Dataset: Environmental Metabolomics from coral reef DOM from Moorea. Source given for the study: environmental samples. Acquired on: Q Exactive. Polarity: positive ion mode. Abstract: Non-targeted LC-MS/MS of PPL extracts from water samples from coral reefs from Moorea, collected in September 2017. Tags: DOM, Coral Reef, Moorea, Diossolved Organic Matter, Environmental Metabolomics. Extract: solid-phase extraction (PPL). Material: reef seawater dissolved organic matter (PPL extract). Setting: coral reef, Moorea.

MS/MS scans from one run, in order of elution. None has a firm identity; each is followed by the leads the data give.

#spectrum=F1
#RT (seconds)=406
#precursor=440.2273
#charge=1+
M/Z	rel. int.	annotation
81.0701	47	C6H9+
95.0856	49	C7H11+
99.0440	50	C5H7O2+
107.0855	50	C8H11+
111.0440	90	C6H7O2+
119.0855	58	C9H11+
133.1011	48	C10H13+
169.0863	53	C9H13O3+
173.0959	47	C12H13O+
196.0945	686
236.1257	188
245.1393	49	C12H21O5+
257.1173	49
271.1341	52
299.1647	52	C19H23O3+
313.1440	48	C19H21O4+
317.1393	52
327.1599	68	C20H23O4+
341.1763	55
345.1342	82	C19H21O6+ loss of C3H13NO2
345.1714	60
359.1525	57
359.1862	78	C21H27O5+ loss of CH7NO3
363.1410	49
363.1839	48
373.1662	68	C21H25O6+ loss of CH9NO2
377.1574	73
387.1821	81
391.1314	81
391.1843	72
405.1541	112
405.1987	160
408.2321	175
423.1541	67
423.2139	71
440.2268	999	C22H34NO8+ precursor
-> Ion C22H34NO8+, likely [M+NH4]+ of C22H30O8; structure open. This scan alone may not settle the call.

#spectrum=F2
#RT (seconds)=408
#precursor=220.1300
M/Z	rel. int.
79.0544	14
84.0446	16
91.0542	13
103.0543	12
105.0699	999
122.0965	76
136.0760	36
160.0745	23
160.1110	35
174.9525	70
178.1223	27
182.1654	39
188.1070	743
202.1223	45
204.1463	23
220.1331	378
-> Small ions: 122.0965 C8H12N+.

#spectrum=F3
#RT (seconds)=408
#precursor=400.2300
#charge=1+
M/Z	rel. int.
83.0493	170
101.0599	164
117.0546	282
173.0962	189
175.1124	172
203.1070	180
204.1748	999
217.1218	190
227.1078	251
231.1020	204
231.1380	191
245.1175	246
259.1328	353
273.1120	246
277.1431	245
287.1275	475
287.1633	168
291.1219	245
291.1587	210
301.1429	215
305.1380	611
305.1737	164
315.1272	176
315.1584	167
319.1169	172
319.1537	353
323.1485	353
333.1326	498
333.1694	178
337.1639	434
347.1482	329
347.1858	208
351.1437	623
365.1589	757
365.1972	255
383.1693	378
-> Small ions: 117.0546 C5H9O3+, 101.0599 C5H9O2+, 83.0493 C5H7O+.

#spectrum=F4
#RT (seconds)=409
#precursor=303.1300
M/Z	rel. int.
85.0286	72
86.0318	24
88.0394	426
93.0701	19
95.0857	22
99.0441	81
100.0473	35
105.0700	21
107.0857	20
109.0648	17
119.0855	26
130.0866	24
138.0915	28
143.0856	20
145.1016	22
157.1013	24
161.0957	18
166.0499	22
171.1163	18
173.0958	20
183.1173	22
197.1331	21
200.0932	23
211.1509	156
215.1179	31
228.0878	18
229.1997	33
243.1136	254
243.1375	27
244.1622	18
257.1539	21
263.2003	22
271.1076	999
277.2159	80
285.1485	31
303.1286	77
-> Small ions: 99.0441 C5H7O2+, 88.0394 C3H6NO2+, 85.0286 C4H5O2+.

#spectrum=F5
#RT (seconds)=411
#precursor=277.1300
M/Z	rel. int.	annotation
81.0699	22
87.0441	145	C4H7O2+
88.0474	60
95.0855	18
105.0182	64	C3H5O4+
105.0700	22
115.0390	27
119.0855	21
129.0182	88	C5H5O4+
131.0853	20
133.0495	158	C5H9O4+
133.1011	18
139.0025	30
143.0855	19
145.1010	27
155.0703	310	C8H11O3+
156.0737	535
157.0149	23
157.0496	999	C7H9O4+
157.1008	29
161.0960	18
171.1170	29
173.0808	66	C8H13O4+
173.0961	18
174.0843	115
175.1114	19
199.1119	22
203.0911	31
203.1068	20
213.1283	20
217.0855	36
217.1218	33
231.1376	34
242.1104	90
259.1357	26
260.1208	383
-> [M+H]+ of C12H20O7; a weak lead is Triethyl citrate, CCOC(=O)CC(O)(CC(=O)OCC)C(=O)OCC or something close to it.
Candidates for C12H20O7 [M+H]+, with the chance of each: Triethyl citrate, CCOC(=O)CC(O)(CC(=O)OCC)C(=O)OCC 20%; something else 80%

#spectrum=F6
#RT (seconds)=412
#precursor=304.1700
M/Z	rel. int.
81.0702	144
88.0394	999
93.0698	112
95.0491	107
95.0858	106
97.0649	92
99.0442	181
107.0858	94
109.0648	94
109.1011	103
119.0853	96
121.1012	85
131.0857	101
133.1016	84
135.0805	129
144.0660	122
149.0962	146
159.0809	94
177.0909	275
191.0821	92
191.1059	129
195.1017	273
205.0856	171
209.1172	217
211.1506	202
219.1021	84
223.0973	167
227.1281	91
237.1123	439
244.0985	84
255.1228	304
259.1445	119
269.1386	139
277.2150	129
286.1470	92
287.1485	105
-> Small ions: 144.0660 C6H10NO3+, 133.1016 C10H13+, 131.0857 C10H11+, 121.1012 C9H13+, 119.0853 C9H11+, 109.1011 C8H13+, 109.0648 C7H9O+, 107.0858 C8H11+, 99.0442 C5H7O2+, 97.0649 C6H9O+, 95.0858 C7H11+, 95.0491 C6H7O+, 93.0698 C7H9+, 88.0394 C3H6NO2+, 81.0702 C6H9+.

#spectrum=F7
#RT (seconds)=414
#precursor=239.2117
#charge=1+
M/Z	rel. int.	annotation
75.0555	101	C2H7N2O+
83.0856	13	C6H11+
99.0440	27
105.0699	7	C8H9+
107.0854	6
111.0441	6
119.0856	10	C9H11+
123.0442	9
133.1012	9
135.0805	6
147.0806	11
157.1337	165	C8H17N2O+ loss of C6H10
161.0961	17
163.0751	6
165.0910	8
179.0704	6
179.1068	17
189.0910	8
189.1268	6
207.1015	13
221.1172	9
221.1531	5
239.2118	999	C14H27N2O+ precursor
-> Best ion formula, uncertain: C14H27N2O+. This scan alone may not settle the call.

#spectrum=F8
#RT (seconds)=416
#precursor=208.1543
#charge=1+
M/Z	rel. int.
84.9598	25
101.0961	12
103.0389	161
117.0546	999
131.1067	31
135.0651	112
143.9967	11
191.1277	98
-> Ion C9H22NO4+, likely [M+NH4]+ of C9H18O4; structure open. Much of the strong signal is not assigned to this ion.

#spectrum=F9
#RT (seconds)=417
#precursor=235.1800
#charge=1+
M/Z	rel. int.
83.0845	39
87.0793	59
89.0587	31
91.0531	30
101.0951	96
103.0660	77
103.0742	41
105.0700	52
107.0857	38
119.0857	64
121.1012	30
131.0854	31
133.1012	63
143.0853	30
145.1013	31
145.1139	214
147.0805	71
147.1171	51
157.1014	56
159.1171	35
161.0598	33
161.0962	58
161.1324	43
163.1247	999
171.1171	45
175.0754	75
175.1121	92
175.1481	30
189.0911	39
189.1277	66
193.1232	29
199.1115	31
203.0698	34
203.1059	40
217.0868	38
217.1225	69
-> Small ions: 147.1171 C11H15+, 133.1012 C10H13+, 119.0857 C9H11+, 105.0700 C8H9+.

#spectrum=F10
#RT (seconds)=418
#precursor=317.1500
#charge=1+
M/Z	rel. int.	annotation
81.0700	48	C6H9+
93.0700	43	C7H9+
95.0489	38
95.0853	38
105.0700	39
107.0857	54	C8H11+
109.1012	39
119.0853	48	C9H11+
121.1010	36
125.0962	41	C8H13O+
131.0859	36
133.1013	60	C10H13+
135.0807	37
145.1013	48	C11H13+
147.0802	37
157.1014	59	C12H13+
161.0960	44	C11H13O+
171.1163	46	C13H15+
173.0961	42	C12H13O+
183.1169	50	C14H15+
186.0909	63	C12H12NO+
197.0972	40	C14H13O+
197.1324	50	C15H17+
211.1128	48	C15H15O+
212.1077	52	C14H14NO+
225.1279	50	C16H17O+ loss of CH4N2O3
229.1334	109	C14H17N2O+ loss of C3H4O3
240.1022	59	C15H14NO2+ loss of C2H7NO2
243.1139	245	C14H15N2O2+ loss of C3H6O2
243.1380	46	C16H19O2+ loss of CH2N2O2
253.1600	41
257.1287	775	C15H17N2O2+ loss of C2H4O2
271.1353	54
271.1688	69
285.1231	999	C16H17N2O3+ loss of CH4O
299.1640	77
-> Ion C17H21N2O4+, likely [M+H]+ of C17H20N2O4; structure open.

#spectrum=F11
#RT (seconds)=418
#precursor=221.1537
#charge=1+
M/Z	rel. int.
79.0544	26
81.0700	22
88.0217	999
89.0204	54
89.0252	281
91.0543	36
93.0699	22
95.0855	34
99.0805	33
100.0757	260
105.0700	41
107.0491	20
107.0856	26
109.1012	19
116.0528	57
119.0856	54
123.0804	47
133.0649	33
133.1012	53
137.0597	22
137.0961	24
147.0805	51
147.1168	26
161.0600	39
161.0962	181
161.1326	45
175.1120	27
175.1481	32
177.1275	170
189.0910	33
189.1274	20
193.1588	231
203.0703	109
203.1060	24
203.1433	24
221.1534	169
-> Composition C14H21O2+; not identified further. Much of the strong signal is not assigned to this ion.

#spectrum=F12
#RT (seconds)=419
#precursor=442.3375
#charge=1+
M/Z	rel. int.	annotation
81.0699	24
89.0597	26
99.0439	26
99.0804	40	C6H11O+
101.0960	34
107.0856	26
109.0648	26
115.0753	99	C6H11O2+
117.0545	26
117.0910	999	C6H13O2+
123.0806	24
175.1330	422	C9H19O3+
233.1749	139	C12H25O4+
245.1174	27
251.1852	51	C12H27O5+
255.1391	24
269.1173	27
287.1280	27
291.2160	24
301.1433	31
315.1223	33
315.1584	23
329.1381	49
329.1751	23
347.1491	60
361.1642	30
375.1412	44
375.1864	24
379.1747	28
389.1505	28
389.2026	27
393.1527	61
407.1659	72
407.2095	26
425.1803	37
425.3106	116	C21H45O8+ loss of NH3
-> [M+NH4]+ of C21H44O8, probably PPG (7), CC(O)COC(C)COC(C)COC(C)COC(C)COC(C)COC(C)CO. Likely class: Organooxygen compounds.
Candidates for C21H44O8 [M+NH4]+, with the chance of each: PPG (7), CC(O)COC(C)COC(C)COC(C)COC(C)COC(C)COC(C)CO 72%; CC(O)COCC(C)OCC(C)OCC(C)OCC(C)OCC(C)OCC(C)O 4%; something else 24%

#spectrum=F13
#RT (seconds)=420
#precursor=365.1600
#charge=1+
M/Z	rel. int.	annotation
81.0701	248	C6H9+
93.0700	224	C7H9+
95.0856	236	C7H11+
107.0855	264	C8H11+
119.0858	216	C9H11+
121.1012	213	C9H13+
145.1012	295	C11H13+
157.1015	303	C12H13+
159.1169	261	C12H15+
161.0961	216	C11H13O+
171.1169	274	C13H15+
173.0961	218	C12H13O+
183.1171	209	C14H15+
185.0965	212	C13H13O+
199.1120	228	C14H15O+
213.1270	250	C15H17O+
227.1073	289	C15H15O2+
241.1223	308	C16H17O2+
245.1169	270	C15H17O3+
255.1384	246	C17H19O2+
259.1329	255	C16H19O3+
269.1192	238
269.1512	244
273.1138	228
273.1492	216	C17H21O3+ loss of C2H4O4
287.1280	250	C17H19O4+ loss of C2H6O3
287.1595	216
301.1436	241	C18H21O4+ loss of CH2O2 + H2O
301.1794	241
305.1383	230	C17H21O5+ loss of C2H4O2
319.1540	258	C18H23O5+ loss of CH2O2
329.1751	264
333.1335	280	C18H21O6+ loss of CH4O
347.1488	293	C19H23O6+ loss of H2O
347.1859	338
365.1577	999	C19H25O7+ precursor
-> Ion C19H25O7+, likely [M+H]+ of C19H24O7; structure open.
Candidates for C19H24O7 [M+H]+, with the chance of each: Nagilactone B, CC(C)c1oc(=O)cc2c1C(O)C1OC(=O)C3(C)CC(O)C(O)C2(C)C13 7%; COC(=O)C1C2C(C)C(=O)OC2(CCC(=O)O)C2CCC3CC12CC3=O 6%; COC(=O)C1C2C3(C)CC(O)C(O)C2(OC3=O)C2CCC3CC12CC3=O 6%; something else 81%

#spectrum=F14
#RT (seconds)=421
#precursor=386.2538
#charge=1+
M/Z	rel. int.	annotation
81.0700	29
85.0285	301	C4H5O2+
95.0855	42	C7H11+
99.0440	999	C5H7O2+
109.1012	33
119.0856	21
123.1168	23
133.1010	30
147.1169	41	C11H15+
157.1012	21
165.0476	19
175.1116	25
179.1796	21
189.1639	17
193.1223	42	C12H17O2+
207.1745	22
273.1135	16
277.1425	17
291.1218	24
295.1533	21
305.1368	16
309.2049	75
318.1271	43
319.1164	18
319.1530	21
322.1289	30
323.1474	21
327.1790	55
327.2162	20
333.1682	20
337.1265	32
337.1637	18
351.1420	32
351.1801	24
369.1505	22
386.2511	213	C20H36NO6+ precursor
-> Best ion formula, uncertain: C20H36NO6+.

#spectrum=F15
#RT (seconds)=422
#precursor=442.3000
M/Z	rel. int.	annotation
81.0702	20
83.0494	19
83.0857	82	C6H11+
87.0442	20
89.0598	250	C4H9O2+
99.0441	52	C5H7O2+
99.0805	48	C6H11O+
101.0961	35
111.0805	78	C7H11O+
115.0754	123	C6H11O2+
117.0547	162	C5H9O3+
117.0910	999	C6H13O2+
127.0754	211	C7H11O2+
129.0912	24
133.0860	147	C6H13O3+
143.1067	128	C8H15O2+
155.1067	75	C9H15O2+
159.1018	19
175.1330	400	C9H19O3+
177.1124	75	C8H17O4+
233.1749	128	C12H25O4+
251.1853	46	C12H27O5+
283.1724	22
287.1273	20
291.2162	19
329.1376	25
347.1480	27
365.1603	18
375.1420	20
379.1768	23
393.1501	29
393.2459	47
407.1634	28
407.2078	19
425.1803	18
425.3117	103
-> Ion C20H44NO9+, likely [M+NH4]+ of C20H40O9; structure open.

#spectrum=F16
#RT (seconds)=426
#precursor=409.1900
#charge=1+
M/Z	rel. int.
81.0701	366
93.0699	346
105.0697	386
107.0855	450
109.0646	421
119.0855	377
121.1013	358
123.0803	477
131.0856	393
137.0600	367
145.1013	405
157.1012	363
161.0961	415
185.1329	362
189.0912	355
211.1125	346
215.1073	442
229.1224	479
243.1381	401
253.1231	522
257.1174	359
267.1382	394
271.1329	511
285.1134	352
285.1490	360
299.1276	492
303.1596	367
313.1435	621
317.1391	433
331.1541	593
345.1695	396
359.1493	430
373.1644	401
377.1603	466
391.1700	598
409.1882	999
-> Reads as calcium adduct ion (CaC17H36NO5Cl+).
